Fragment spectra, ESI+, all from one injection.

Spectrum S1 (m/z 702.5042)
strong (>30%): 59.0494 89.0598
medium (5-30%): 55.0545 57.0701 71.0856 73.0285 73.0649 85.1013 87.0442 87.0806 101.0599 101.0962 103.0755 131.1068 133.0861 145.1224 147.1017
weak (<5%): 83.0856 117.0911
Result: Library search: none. Tentative formulas, best first: C38H73NO8P+ (score 0.28, explains 97%). Small ions: 131.1068 C7H15O2+, 103.0755 C5H11O2+, 101.0962 C6H13O+, 101.0599 C5H9O2+, 89.0598 C4H9O2+, 87.0806 C5H11O+, 87.0442 C4H7O2+, 85.1013 C6H13+, 73.0649 C4H9O+, 73.0285 C3H5O2+, 71.0856 C5H11+, 59.0494 C3H7O+, 57.0701 C4H9+, 55.0545 C4H7+. RT = 1214 s

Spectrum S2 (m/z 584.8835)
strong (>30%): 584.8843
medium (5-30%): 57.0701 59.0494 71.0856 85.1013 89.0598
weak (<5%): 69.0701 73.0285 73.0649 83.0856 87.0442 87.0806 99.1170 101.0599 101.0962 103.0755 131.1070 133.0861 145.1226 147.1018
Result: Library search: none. No formula scored well. Small ions: 147.1018 C7H15O3+, 145.1226 C8H17O2+, 133.0861 C6H13O3+, 131.1070 C7H15O2+, 103.0755 C5H11O2+, 101.0599 C5H9O2+, 89.0598 C4H9O2+, 87.0806 C5H11O+, 87.0442 C4H7O2+, 85.1013 C6H13+, 83.0856 C6H11+, 73.0649 C4H9O+, 73.0285 C3H5O2+, 71.0856 C5H11+, 69.0701 C5H9+, 59.0494 C3H7O+, 57.0701 C4H9+. RT = 1238 s

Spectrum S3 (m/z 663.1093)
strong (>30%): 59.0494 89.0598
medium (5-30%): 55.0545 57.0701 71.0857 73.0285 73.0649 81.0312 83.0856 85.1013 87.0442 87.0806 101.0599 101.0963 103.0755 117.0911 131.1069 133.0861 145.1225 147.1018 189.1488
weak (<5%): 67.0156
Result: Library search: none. Tentative formulas, best first: C27H29NaO16P+ (score 0.12, explains 100%). Small ions: 147.1018 C7H15O3+, 145.1225 C8H17O2+, 133.0861 C6H13O3+, 131.1069 C7H15O2+, 103.0755 C5H11O2+, 101.0963 C6H13O+, 101.0599 C5H9O2+, 89.0598 C4H9O2+, 87.0806 C5H11O+, 87.0442 C4H7O2+, 85.1013 C6H13+, 83.0856 C6H11+, 73.0649 C4H9O+, 73.0285 C3H5O2+, 71.0857 C5H11+, 59.0494 C3H7O+, 57.0701 C4H9+, 55.0545 C4H7+. RT = 1225 s

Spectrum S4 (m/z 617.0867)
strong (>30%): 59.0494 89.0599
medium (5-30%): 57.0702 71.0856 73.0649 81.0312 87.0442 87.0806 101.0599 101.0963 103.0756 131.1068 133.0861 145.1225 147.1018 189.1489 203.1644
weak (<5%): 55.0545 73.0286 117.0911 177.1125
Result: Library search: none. No formula scored well. Small ions: 147.1018 C7H15O3+, 145.1225 C8H17O2+, 133.0861 C6H13O3+, 131.1068 C7H15O2+, 103.0756 C5H11O2+, 101.0963 C6H13O+, 101.0599 C5H9O2+, 89.0599 C4H9O2+, 87.0806 C5H11O+, 87.0442 C4H7O2+, 73.0649 C4H9O+, 71.0856 C5H11+, 59.0494 C3H7O+, 57.0702 C4H9+. RT = 1211 s

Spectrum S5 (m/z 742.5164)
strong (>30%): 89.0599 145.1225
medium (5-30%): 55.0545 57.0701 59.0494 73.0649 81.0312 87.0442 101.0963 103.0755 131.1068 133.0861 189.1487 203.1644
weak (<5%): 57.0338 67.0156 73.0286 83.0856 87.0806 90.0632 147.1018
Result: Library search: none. No formula scored well. Small ions: 145.1225 C8H17O2+, 103.0755 C5H11O2+, 101.0963 C6H13O+, 89.0599 C4H9O2+, 87.0442 C4H7O2+, 73.0649 C4H9O+, 59.0494 C3H7O+, 57.0701 C4H9+, 55.0545 C4H7+. RT = 1222 s

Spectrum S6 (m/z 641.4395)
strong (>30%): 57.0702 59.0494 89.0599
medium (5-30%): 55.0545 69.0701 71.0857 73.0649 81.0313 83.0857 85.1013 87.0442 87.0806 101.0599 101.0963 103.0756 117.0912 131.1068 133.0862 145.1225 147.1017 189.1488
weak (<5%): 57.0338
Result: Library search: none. No formula scored well. Small ions: 145.1225 C8H17O2+, 133.0862 C6H13O3+, 131.1068 C7H15O2+, 117.0912 C6H13O2+, 103.0756 C5H11O2+, 101.0963 C6H13O+, 101.0599 C5H9O2+, 89.0599 C4H9O2+, 87.0806 C5H11O+, 87.0442 C4H7O2+, 85.1013 C6H13+, 83.0857 C6H11+, 73.0649 C4H9O+, 71.0857 C5H11+, 69.0701 C5H9+, 59.0494 C3H7O+, 57.0702 C4H9+, 55.0545 C4H7+. RT = 1227 s

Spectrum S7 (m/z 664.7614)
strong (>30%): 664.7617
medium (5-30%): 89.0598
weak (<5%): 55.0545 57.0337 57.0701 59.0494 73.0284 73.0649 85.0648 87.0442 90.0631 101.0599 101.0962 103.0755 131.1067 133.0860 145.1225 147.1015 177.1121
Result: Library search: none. No formula scored well. Small ions: 103.0755 C5H11O2+, 101.0962 C6H13O+, 101.0599 C5H9O2+, 89.0598 C4H9O2+, 87.0442 C4H7O2+, 73.0649 C4H9O+, 73.0284 C3H5O2+, 59.0494 C3H7O+, 57.0701 C4H9+. RT = 1224 s

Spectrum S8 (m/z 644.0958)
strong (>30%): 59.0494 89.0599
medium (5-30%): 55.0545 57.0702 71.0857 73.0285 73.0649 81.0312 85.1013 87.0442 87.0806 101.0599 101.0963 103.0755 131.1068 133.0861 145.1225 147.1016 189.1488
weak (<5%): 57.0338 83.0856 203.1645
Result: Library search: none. Tentative formulas, best first: C21H26NO22+ (score 0.32, explains 96%). Small ions: 145.1225 C8H17O2+, 133.0861 C6H13O3+, 131.1068 C7H15O2+, 103.0755 C5H11O2+, 101.0963 C6H13O+, 101.0599 C5H9O2+, 89.0599 C4H9O2+, 87.0806 C5H11O+, 87.0442 C4H7O2+, 85.1013 C6H13+, 73.0649 C4H9O+, 73.0285 C3H5O2+, 71.0857 C5H11+, 59.0494 C3H7O+, 57.0702 C4H9+, 55.0545 C4H7+. RT = 1219 s

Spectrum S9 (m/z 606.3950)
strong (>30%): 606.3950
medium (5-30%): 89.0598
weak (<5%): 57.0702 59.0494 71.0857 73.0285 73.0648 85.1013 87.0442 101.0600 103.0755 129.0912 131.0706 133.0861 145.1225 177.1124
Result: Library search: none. No formula scored well. Small ions: 133.0861 C6H13O3+, 103.0755 C5H11O2+, 101.0600 C5H9O2+, 89.0598 C4H9O2+, 87.0442 C4H7O2+, 85.1013 C6H13+, 73.0285 C3H5O2+, 71.0857 C5H11+, 59.0494 C3H7O+, 57.0702 C4H9+. RT = 1232 s

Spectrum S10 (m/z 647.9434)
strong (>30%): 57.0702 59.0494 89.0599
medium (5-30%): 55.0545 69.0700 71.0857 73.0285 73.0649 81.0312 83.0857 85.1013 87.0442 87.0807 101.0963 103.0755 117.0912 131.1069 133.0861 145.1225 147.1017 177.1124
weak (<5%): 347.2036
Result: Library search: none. No formula scored well. Small ions: 145.1225 C8H17O2+, 133.0861 C6H13O3+, 131.1069 C7H15O2+, 117.0912 C6H13O2+, 103.0755 C5H11O2+, 101.0963 C6H13O+, 89.0599 C4H9O2+, 87.0807 C5H11O+, 87.0442 C4H7O2+, 85.1013 C6H13+, 83.0857 C6H11+, 73.0649 C4H9O+, 73.0285 C3H5O2+, 71.0857 C5H11+, 69.0700 C5H9+, 59.0494 C3H7O+, 57.0702 C4H9+, 55.0545 C4H7+. RT = 1233 s

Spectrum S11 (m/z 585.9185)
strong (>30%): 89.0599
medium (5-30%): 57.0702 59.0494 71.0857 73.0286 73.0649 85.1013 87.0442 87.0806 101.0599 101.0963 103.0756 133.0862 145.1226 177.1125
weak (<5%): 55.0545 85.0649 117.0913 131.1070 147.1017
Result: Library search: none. No formula scored well. Small ions: 145.1226 C8H17O2+, 133.0862 C6H13O3+, 103.0756 C5H11O2+, 101.0963 C6H13O+, 101.0599 C5H9O2+, 89.0599 C4H9O2+, 87.0806 C5H11O+, 87.0442 C4H7O2+, 85.1013 C6H13+, 73.0649 C4H9O+, 73.0286 C3H5O2+, 71.0857 C5H11+, 59.0494 C3H7O+, 57.0702 C4H9+. RT = 1227 s

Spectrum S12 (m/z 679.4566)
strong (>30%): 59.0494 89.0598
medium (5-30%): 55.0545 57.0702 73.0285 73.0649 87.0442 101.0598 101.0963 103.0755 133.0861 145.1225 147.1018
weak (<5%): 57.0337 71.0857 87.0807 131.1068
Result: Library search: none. No formula scored well. Small ions: 147.1018 C7H15O3+, 133.0861 C6H13O3+, 103.0755 C5H11O2+, 101.0963 C6H13O+, 101.0598 C5H9O2+, 89.0598 C4H9O2+, 87.0442 C4H7O2+, 73.0649 C4H9O+, 73.0285 C3H5O2+, 59.0494 C3H7O+, 57.0702 C4H9+, 55.0545 C4H7+. RT = 1222 s

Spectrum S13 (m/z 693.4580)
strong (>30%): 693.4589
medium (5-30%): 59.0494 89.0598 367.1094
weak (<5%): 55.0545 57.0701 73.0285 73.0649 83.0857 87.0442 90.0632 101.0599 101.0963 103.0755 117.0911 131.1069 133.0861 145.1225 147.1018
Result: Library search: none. No formula scored well. Small ions: 147.1018 C7H15O3+, 133.0861 C6H13O3+, 103.0755 C5H11O2+, 101.0963 C6H13O+, 101.0599 C5H9O2+, 89.0598 C4H9O2+, 87.0442 C4H7O2+, 73.0649 C4H9O+, 73.0285 C3H5O2+, 59.0494 C3H7O+, 57.0701 C4H9+, 55.0545 C4H7+. RT = 1218 s

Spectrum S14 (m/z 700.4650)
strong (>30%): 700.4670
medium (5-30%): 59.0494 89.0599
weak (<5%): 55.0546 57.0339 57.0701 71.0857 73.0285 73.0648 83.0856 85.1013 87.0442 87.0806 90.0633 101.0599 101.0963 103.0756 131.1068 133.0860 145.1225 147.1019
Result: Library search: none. Tentative formulas, best first: C37H66NO11+ (score 0.23, explains 97%). Small ions: 147.1019 C7H15O3+, 145.1225 C8H17O2+, 103.0756 C5H11O2+, 101.0963 C6H13O+, 101.0599 C5H9O2+, 89.0599 C4H9O2+, 87.0806 C5H11O+, 87.0442 C4H7O2+, 85.1013 C6H13+, 73.0285 C3H5O2+, 71.0857 C5H11+, 59.0494 C3H7O+, 57.0701 C4H9+, 55.0546 C4H7+. RT = 1229 s

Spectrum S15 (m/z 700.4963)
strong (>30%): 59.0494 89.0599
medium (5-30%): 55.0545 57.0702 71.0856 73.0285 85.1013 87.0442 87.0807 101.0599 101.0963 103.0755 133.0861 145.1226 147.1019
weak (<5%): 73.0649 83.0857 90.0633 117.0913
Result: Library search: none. Tentative formulas, best first: C38H70NO10+ (score 0.10, explains 97%). Small ions: 147.1019 C7H15O3+, 145.1226 C8H17O2+, 133.0861 C6H13O3+, 103.0755 C5H11O2+, 101.0963 C6H13O+, 101.0599 C5H9O2+, 89.0599 C4H9O2+, 87.0807 C5H11O+, 87.0442 C4H7O2+, 85.1013 C6H13+, 73.0285 C3H5O2+, 71.0856 C5H11+, 59.0494 C3H7O+, 57.0702 C4H9+, 55.0545 C4H7+. RT = 1226 s

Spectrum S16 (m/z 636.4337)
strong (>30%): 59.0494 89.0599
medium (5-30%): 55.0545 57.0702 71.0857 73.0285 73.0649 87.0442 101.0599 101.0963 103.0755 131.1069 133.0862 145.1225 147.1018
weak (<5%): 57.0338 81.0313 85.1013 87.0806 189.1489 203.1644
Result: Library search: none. Tentative formulas, best first: C32H62NO11+ (score 0.36, explains 97%). Small ions: 147.1018 C7H15O3+, 145.1225 C8H17O2+, 133.0862 C6H13O3+, 131.1069 C7H15O2+, 103.0755 C5H11O2+, 101.0963 C6H13O+, 101.0599 C5H9O2+, 89.0599 C4H9O2+, 87.0442 C4H7O2+, 73.0649 C4H9O+, 73.0285 C3H5O2+, 71.0857 C5H11+, 59.0494 C3H7O+, 57.0702 C4H9+, 55.0545 C4H7+. RT = 1219 s

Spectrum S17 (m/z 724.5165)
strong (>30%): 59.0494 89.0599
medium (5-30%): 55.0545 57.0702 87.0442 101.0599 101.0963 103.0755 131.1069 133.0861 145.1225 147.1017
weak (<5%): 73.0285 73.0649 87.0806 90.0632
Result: Tentative composition C35H75NNaO12+. Another ion of the same compound would help confirm this. RT = 1210 s.
Peak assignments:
- m/z 147.1017 C7H15O3+
- m/z 145.1225 C8H17O2+
- m/z 133.0861 C6H13O3+
- m/z 131.1069 C7H15O2+
- m/z 103.0755 C5H11O2+
- m/z 101.0963 C6H13O+
- m/z 101.0599 C5H9O2+
- m/z 89.0599 C4H9O2+
- m/z 87.0806 C5H11O+
- m/z 87.0442 C4H7O2+
- m/z 73.0649 C4H9O+
- m/z 73.0285 C3H5O2+
- m/z 59.0494 C3H7O+
- m/z 57.0702 C4H9+
- m/z 55.0545 C4H7+

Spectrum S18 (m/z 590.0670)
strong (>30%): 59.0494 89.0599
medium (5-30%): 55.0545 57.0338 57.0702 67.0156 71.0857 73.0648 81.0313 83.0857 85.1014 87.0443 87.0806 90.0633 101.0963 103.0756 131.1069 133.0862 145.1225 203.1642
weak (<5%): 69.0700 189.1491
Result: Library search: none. No formula scored well. Small ions: 145.1225 C8H17O2+, 133.0862 C6H13O3+, 131.1069 C7H15O2+, 103.0756 C5H11O2+, 101.0963 C6H13O+, 89.0599 C4H9O2+, 87.0806 C5H11O+, 87.0443 C4H7O2+, 85.1014 C6H13+, 83.0857 C6H11+, 71.0857 C5H11+, 59.0494 C3H7O+, 57.0702 C4H9+, 57.0338 C3H5O+, 55.0545 C4H7+. RT = 1242 s

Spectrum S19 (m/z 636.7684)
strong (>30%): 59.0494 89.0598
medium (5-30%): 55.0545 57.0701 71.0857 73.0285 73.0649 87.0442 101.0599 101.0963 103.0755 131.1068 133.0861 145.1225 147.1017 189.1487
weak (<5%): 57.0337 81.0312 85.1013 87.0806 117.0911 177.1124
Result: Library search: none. No formula scored well. Small ions: 133.0861 C6H13O3+, 131.1068 C7H15O2+, 103.0755 C5H11O2+, 101.0963 C6H13O+, 101.0599 C5H9O2+, 89.0598 C4H9O2+, 87.0442 C4H7O2+, 73.0649 C4H9O+, 73.0285 C3H5O2+, 71.0857 C5H11+, 59.0494 C3H7O+, 57.0701 C4H9+, 55.0545 C4H7+. RT = 1217 s

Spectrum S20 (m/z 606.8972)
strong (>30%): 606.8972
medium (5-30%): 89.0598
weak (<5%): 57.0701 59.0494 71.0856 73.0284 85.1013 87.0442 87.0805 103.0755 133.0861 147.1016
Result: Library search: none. No formula scored well. Small ions: 133.0861 C6H13O3+, 89.0598 C4H9O2+, 87.0442 C4H7O2+, 85.1013 C6H13+, 73.0284 C3H5O2+, 71.0856 C5H11+, 59.0494 C3H7O+, 57.0701 C4H9+. RT = 1240 s

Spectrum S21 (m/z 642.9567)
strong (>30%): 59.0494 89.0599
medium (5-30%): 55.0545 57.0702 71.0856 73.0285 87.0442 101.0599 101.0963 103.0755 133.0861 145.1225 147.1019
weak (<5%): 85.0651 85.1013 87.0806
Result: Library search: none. No formula scored well. Small ions: 147.1019 C7H15O3+, 145.1225 C8H17O2+, 133.0861 C6H13O3+, 103.0755 C5H11O2+, 101.0963 C6H13O+, 101.0599 C5H9O2+, 89.0599 C4H9O2+, 87.0442 C4H7O2+, 73.0285 C3H5O2+, 71.0856 C5H11+, 59.0494 C3H7O+, 57.0702 C4H9+, 55.0545 C4H7+. RT = 1211 s

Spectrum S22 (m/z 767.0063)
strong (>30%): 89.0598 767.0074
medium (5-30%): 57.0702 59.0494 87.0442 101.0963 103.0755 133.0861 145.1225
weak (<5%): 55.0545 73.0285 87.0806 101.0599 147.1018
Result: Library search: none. No formula scored well. Small ions: 147.1018 C7H15O3+, 133.0861 C6H13O3+, 103.0755 C5H11O2+, 101.0963 C6H13O+, 101.0599 C5H9O2+, 89.0598 C4H9O2+, 87.0442 C4H7O2+, 59.0494 C3H7O+, 57.0702 C4H9+, 55.0545 C4H7+. RT = 1217 s

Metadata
Acquired on: Q Exactive HF
Run details: extract: solid-phase extraction (HLB disk), acetonitrile/water 10:90; method: LC-HRMS Q Exactive HF, positive mode; material: river surface water; setting: river, Luxembourg monitoring
Title: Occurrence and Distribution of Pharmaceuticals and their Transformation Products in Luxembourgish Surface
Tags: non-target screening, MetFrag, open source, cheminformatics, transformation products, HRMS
